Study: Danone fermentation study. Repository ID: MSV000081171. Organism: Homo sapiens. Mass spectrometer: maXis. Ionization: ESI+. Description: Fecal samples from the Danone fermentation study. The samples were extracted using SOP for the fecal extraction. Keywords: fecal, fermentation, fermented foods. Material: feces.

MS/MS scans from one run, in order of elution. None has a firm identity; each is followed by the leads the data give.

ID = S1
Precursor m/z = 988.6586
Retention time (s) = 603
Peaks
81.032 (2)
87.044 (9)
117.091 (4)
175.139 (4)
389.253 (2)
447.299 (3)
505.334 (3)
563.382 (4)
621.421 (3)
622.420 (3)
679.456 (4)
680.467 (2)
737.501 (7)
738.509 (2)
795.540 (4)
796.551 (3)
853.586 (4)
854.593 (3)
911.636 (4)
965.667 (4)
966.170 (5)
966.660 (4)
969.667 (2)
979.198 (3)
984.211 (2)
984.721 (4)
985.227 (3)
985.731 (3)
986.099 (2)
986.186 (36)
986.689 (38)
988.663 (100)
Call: Small ions: 117.091 C6H13O2+, 87.044 C4H7O2+. No confident formula. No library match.

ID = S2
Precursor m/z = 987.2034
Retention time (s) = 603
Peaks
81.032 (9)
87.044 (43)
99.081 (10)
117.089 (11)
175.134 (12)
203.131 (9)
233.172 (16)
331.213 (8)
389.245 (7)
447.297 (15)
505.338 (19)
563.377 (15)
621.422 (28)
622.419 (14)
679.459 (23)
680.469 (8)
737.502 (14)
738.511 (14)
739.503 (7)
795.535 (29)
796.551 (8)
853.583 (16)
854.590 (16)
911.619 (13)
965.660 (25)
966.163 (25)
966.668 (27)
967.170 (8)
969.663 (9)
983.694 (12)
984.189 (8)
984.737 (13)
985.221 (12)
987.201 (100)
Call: Small ions: 99.081 C6H11O+, 87.044 C4H7O2+. No confident formula. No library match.

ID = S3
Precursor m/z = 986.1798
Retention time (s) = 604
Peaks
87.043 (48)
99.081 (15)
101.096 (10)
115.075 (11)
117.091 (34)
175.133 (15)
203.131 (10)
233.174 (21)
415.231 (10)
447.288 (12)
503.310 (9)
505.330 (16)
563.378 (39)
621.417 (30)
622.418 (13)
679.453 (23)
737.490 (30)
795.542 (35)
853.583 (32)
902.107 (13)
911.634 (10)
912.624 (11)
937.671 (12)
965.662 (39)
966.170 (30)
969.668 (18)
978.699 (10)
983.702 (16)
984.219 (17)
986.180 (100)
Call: Mass differences fit HF to 966.170. Small ions: 117.091 C6H13O2+, 101.096 C6H13O+, 99.081 C6H11O+, 87.043 C4H7O2+. No confident formula. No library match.

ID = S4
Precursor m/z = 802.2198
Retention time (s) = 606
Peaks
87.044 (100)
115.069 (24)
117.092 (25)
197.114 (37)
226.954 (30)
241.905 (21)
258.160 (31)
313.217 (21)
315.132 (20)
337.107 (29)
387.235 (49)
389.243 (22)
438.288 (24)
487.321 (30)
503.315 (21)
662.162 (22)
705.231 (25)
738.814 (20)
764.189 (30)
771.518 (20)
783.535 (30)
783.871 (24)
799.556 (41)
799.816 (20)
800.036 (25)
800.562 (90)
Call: Small ions: 117.092 C6H13O2+, 87.044 C4H7O2+. No confident formula. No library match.

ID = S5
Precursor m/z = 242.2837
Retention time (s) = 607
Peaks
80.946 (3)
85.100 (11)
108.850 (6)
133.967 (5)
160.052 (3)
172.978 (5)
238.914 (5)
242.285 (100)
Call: Ion formula C16H36N+; adduct and structure open.

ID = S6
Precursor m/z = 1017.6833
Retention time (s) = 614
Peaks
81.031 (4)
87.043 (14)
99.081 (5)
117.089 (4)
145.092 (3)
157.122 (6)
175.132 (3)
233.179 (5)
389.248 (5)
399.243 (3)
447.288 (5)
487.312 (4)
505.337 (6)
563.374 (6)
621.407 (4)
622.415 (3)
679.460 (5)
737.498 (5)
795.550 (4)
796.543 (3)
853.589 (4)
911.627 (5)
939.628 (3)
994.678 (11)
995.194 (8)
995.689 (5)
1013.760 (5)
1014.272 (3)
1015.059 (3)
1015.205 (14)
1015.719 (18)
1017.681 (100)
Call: Small ions: 99.081 C6H11O+, 87.043 C4H7O2+. No confident formula. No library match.

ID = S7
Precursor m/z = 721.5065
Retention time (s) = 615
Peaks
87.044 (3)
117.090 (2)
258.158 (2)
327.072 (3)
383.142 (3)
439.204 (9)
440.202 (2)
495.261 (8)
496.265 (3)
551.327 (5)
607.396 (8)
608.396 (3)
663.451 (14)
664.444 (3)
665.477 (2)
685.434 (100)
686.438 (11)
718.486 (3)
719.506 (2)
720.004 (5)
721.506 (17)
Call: Tentative composition C44H70N2O4P+. This ion alone may not settle the call. Some main peaks are unassigned, so the spectrum may be mixed.

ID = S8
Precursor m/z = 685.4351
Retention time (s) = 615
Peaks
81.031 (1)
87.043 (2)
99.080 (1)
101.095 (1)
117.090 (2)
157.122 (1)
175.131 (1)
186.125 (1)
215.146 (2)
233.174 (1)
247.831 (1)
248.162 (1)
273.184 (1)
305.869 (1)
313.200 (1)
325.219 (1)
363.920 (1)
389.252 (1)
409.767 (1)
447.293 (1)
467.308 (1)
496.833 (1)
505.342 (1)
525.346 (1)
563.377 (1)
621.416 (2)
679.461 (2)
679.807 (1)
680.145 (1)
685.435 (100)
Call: Tentative composition C42H63NaO4P+. This ion alone may not settle the call.

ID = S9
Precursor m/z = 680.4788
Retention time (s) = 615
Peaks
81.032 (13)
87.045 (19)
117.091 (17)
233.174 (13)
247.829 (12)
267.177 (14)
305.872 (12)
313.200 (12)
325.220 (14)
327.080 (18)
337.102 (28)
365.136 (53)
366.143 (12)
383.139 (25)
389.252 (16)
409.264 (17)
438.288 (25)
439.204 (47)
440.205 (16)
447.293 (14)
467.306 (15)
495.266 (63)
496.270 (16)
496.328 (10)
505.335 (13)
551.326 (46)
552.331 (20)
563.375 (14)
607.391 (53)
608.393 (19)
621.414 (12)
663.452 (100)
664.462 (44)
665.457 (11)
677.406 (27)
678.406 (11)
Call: Tentative composition C42H67NO4P+. A better scan would help confirm this.

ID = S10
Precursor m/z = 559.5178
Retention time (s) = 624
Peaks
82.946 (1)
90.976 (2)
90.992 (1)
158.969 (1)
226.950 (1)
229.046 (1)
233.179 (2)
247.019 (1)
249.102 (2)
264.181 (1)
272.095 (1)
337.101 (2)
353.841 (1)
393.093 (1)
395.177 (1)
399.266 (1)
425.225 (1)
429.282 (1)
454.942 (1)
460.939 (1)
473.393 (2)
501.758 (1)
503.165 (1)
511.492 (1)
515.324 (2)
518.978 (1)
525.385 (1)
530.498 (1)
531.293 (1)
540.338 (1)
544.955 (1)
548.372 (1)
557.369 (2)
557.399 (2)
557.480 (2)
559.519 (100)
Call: Ion formula C34H68N2NaO2+; adduct and structure open. This ion alone may not settle the call.

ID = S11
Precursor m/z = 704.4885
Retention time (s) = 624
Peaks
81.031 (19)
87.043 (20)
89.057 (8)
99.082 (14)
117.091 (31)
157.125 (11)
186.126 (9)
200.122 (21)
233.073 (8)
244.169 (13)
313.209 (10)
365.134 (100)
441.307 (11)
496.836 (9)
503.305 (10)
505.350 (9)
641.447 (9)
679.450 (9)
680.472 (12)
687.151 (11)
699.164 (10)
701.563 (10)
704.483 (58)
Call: Small ions: 117.091 C6H13O2+, 87.043 C4H7O2+. No confident formula. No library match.

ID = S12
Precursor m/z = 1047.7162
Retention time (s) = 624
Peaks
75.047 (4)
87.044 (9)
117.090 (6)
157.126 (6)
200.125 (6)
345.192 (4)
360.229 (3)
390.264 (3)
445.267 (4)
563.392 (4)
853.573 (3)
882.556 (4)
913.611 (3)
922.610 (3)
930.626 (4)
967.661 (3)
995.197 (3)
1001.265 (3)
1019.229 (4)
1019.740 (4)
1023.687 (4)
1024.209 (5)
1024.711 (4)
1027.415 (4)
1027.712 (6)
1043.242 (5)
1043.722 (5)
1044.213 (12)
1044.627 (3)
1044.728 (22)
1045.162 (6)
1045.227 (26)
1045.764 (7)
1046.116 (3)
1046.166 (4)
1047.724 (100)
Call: Mass differences fit HF to 1027.712. Small ions: 87.044 C4H7O2+. No confident formula. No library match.

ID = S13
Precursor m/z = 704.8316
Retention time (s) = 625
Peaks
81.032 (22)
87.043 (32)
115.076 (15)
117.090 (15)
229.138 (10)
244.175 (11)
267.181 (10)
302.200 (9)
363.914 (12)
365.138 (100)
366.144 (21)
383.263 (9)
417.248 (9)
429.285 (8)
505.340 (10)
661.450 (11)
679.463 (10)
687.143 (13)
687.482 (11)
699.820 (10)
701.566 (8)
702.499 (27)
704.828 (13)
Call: Small ions: 115.076 C6H11O2+, 87.043 C4H7O2+. No confident formula. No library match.

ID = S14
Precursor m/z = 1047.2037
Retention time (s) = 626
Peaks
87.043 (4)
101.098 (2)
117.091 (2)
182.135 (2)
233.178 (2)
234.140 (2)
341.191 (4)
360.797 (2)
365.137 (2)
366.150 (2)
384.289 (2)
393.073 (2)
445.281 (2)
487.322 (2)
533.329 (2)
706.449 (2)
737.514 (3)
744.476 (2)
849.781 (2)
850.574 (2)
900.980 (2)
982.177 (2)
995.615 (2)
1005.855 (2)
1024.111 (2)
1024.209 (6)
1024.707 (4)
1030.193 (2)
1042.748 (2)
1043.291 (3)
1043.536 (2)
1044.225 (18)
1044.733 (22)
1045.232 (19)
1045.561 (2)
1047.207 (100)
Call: Small ions: 117.091 C6H13O2+, 87.043 C4H7O2+. No confident formula. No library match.

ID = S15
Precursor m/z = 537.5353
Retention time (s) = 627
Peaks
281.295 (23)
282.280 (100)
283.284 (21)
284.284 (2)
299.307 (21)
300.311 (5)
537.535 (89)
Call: Tentatively N-[2-(hexadecanoylamino)ethyl]hexadecanamide, CCCCCCCCCCCCCCCC(=O)NCCNC(=O)CCCCCCCCCCCCCCC or a related isomer (C34H68N2O2, [M+H]+). Class: Fatty Acyls.
Fragment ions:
281.295 = C18H37N2+
282.280 = C18H36NO+
299.307 = C18H39N2O+
537.535 = C34H69N2O2+ precursor
Possible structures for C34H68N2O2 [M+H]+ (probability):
N-[2-(hexadecanoylamino)ethyl]hexadecanamide, CCCCCCCCCCCCCCCC(=O)NCCNC(=O)CCCCCCCCCCCCCCC, p=68%
none of these, p=32%
